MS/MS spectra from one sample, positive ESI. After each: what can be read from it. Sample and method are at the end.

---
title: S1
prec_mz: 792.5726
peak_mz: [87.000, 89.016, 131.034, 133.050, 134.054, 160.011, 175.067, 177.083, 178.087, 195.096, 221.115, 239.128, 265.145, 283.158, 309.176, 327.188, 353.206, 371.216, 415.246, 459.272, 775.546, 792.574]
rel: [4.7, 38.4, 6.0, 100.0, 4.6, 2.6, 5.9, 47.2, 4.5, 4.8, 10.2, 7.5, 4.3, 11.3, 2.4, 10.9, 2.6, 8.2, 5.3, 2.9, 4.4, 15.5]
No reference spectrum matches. No formula scored well. By mass alone: 133.050 C6H5N4+, 131.034 C5H7O4+. RT = 3.3 min

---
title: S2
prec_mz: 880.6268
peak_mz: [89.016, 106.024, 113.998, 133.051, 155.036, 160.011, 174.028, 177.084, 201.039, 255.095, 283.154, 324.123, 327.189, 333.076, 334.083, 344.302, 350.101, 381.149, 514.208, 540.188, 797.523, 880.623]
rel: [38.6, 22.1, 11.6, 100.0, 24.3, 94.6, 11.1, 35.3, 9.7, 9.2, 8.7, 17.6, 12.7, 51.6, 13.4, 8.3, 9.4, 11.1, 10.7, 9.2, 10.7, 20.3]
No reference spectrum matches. No formula scored well. By mass alone: 133.051 C6H5N4+. RT = 3.3 min

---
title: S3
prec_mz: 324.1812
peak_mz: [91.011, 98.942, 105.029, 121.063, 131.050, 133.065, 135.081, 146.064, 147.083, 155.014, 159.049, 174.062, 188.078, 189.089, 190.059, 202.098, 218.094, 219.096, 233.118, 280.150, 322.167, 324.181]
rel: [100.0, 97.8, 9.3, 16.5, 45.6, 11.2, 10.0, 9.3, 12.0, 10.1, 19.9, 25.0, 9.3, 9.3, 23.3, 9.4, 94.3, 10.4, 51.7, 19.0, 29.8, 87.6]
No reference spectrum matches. No formula scored well. RT = 3.4 min

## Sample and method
Sample origin: Pseudo-nitzschia multistriata
MS platform: impact HD
Preparation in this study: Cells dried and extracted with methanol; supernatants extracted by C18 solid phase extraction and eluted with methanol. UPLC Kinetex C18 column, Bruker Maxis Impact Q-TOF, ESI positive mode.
Study design: and exo-metabolomes of different Pseudo-nitzschia multistriata diatom strains were profiled by LC-MS/MS. Cell pellets (endometabolome) and culture medium extracts (exometabolome) from many strains were analysed, together with medium blanks and QC runs.
Material: culture supernatant (exometabolome)
Extract: methanol; C18 solid phase extraction
Project: Pseudo-nitzschia multistriata
Repository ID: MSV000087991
